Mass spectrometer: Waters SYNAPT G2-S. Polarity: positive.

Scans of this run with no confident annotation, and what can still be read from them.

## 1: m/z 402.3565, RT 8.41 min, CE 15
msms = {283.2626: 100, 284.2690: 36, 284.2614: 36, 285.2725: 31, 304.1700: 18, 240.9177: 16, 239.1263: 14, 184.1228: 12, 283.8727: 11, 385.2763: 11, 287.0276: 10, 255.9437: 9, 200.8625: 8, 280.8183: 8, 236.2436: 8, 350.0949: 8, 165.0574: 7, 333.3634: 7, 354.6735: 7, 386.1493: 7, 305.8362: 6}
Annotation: Tentative composition C23H48NO4+. This scan alone may not settle the call.

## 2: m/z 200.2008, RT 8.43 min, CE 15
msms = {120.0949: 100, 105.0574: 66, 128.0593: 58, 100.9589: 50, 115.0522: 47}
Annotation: Tentative composition C12H26NO+. This scan alone may not settle the call. Some main peaks are unassigned, so the spectrum may be mixed. The spectrum may be mixed.

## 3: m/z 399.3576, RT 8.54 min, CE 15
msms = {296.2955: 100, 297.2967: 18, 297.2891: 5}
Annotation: Likely pendecamaine, CCCCCCCCCCCCCCCC(=O)NCCC[N+](C)(C)CC(=O)[O-] or a close isomer (C23H46N2O3, [M+H]+).
Structure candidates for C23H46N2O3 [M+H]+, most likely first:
  pendecamaine, CCCCCCCCCCCCCCCC(=O)NCCC[N+](C)(C)CC(=O)[O-], p=0.80
  something else, p=0.20
Peak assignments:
  296.2955: C19H38NO+
  297.2891: C18H37N2O+

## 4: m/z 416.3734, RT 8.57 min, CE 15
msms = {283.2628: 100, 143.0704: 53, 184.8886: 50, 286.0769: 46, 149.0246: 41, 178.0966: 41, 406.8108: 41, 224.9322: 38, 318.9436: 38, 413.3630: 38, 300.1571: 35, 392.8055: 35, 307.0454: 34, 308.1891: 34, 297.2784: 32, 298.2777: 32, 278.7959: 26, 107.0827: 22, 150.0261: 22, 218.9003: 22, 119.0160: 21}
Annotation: Tentative composition C24H50NO4+. Some main peaks are unassigned, so the spectrum may be mixed.

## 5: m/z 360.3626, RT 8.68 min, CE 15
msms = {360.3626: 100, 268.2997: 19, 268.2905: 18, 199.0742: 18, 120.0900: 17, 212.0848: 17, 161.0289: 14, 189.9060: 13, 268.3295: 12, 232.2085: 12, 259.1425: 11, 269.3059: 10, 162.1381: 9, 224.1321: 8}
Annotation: Tentatively Cetalkonium, CCCCCCCCCCCCCCCC[N+](C)(C)Cc1ccccc1 or a related isomer (C25H46N, [M]+).

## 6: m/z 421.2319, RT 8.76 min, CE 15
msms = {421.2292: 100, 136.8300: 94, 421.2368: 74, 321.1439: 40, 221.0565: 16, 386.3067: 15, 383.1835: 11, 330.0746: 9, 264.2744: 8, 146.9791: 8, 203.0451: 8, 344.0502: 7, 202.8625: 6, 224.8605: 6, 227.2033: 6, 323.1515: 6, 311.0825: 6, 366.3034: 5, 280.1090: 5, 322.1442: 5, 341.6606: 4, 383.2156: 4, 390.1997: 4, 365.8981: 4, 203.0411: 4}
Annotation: Tentative composition C18H39NaO7P+.

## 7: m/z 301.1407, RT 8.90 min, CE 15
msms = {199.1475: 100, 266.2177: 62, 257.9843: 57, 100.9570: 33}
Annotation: Tentative composition C16H22NaO4+. Some main peaks are unassigned, so the spectrum may be mixed.

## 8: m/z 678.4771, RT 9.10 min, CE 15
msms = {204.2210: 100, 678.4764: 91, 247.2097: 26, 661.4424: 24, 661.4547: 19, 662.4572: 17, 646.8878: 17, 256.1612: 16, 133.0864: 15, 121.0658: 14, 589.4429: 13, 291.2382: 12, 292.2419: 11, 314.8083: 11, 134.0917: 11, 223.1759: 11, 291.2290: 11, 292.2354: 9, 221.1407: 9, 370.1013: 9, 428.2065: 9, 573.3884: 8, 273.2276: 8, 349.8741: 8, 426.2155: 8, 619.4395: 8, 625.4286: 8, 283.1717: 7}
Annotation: The ion is C35H68NO11+. This scan alone may not settle the call.

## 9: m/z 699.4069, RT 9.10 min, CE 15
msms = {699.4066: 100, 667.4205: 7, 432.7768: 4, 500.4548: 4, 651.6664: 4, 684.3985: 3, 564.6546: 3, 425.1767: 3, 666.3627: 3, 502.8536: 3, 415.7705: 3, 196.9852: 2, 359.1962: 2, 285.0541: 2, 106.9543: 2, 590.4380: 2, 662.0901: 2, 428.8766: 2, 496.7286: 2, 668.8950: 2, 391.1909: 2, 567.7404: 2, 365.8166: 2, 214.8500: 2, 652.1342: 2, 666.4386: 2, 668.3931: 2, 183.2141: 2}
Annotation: The ion is C35H64KO11+. This ion alone may not settle the call.

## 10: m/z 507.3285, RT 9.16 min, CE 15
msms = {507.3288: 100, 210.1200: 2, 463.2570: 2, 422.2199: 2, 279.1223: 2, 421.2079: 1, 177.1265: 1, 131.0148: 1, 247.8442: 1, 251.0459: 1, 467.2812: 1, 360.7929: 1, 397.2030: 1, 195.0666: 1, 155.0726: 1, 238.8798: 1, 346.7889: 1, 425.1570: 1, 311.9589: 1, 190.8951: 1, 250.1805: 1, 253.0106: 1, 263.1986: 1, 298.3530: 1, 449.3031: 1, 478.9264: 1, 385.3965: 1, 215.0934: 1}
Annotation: Tentative composition C29H47O7+. This scan alone may not settle the call.

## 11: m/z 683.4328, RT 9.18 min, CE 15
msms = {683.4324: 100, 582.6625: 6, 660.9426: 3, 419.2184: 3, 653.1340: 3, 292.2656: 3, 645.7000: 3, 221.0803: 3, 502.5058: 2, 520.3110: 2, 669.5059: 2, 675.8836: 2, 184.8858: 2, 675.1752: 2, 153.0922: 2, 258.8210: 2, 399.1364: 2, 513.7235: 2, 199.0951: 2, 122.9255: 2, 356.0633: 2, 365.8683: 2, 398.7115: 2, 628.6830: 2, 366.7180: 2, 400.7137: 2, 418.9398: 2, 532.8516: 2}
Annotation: Tentative composition C37H63O11+. This scan alone may not settle the call.

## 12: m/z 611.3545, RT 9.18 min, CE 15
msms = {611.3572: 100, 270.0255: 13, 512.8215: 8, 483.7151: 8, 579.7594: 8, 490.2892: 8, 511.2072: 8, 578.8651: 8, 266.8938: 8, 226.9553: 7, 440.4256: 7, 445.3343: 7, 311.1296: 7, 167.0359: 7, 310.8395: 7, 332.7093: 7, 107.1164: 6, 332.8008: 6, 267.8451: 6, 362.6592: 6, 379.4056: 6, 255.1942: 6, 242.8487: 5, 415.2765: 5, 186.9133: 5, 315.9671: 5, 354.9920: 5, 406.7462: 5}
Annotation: Tentative composition C31H56KO9+. This ion alone may not settle the call.

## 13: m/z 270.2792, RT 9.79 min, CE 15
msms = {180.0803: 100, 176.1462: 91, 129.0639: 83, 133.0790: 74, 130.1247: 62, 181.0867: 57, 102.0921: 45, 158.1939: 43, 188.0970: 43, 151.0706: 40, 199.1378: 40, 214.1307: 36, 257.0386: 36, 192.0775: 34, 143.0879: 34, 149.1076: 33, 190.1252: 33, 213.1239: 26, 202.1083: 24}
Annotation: The ion is C17H36NO+. This scan alone may not settle the call. Some main peaks are unassigned, so the spectrum may be mixed.

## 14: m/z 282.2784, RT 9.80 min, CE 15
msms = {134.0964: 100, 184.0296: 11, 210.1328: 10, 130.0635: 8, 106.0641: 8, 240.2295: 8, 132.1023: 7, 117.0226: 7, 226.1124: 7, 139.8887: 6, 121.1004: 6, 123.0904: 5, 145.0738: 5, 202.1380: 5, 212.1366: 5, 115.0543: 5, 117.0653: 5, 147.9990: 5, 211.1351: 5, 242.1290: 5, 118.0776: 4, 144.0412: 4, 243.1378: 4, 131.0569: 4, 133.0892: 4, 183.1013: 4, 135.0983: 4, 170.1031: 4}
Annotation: Tentative composition C18H36NO+. This scan alone may not settle the call.

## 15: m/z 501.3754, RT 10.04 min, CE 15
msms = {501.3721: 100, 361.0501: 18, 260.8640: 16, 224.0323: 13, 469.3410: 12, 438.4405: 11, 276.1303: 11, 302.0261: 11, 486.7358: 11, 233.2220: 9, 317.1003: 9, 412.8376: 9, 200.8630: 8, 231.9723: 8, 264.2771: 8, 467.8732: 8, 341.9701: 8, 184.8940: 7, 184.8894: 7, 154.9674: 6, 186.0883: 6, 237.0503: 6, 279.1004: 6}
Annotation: Tentative composition C26H54NaO7+. This ion alone may not settle the call.

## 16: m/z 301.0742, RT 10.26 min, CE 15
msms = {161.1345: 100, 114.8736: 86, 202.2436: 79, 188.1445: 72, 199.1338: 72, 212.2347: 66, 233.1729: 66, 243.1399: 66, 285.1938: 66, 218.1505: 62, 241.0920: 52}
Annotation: The ion is C18H15NaOP+. This ion alone may not settle the call. Some main peaks are unassigned, so the spectrum may be mixed. The spectrum may be mixed.

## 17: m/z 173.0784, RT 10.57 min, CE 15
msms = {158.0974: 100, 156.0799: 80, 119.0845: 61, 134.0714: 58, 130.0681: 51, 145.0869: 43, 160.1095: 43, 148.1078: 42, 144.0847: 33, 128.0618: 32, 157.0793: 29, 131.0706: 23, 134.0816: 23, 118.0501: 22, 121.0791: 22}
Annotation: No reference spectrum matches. No formula scored well. Small ions: 118.0501 C4H8NO3+.

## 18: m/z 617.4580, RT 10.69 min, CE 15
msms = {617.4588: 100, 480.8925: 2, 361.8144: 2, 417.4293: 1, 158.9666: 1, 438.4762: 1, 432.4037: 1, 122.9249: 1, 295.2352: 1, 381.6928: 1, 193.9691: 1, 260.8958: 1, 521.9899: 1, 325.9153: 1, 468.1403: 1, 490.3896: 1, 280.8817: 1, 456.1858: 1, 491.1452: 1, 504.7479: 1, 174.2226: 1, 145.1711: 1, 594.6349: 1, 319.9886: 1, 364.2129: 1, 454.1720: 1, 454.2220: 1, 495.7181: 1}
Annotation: Tentative composition C32H66NaO9+. This ion alone may not settle the call.

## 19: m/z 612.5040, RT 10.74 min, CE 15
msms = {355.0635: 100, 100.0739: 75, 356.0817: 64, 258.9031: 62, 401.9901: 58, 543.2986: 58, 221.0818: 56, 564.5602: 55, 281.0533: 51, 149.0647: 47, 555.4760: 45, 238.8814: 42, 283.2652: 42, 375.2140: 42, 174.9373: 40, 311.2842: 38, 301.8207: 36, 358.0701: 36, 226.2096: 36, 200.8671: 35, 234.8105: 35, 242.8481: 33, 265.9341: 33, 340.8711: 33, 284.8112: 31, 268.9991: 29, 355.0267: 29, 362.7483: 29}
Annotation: Tentative composition C32H70NO9+. This scan alone may not settle the call. Some main peaks are unassigned, so the spectrum may be mixed.
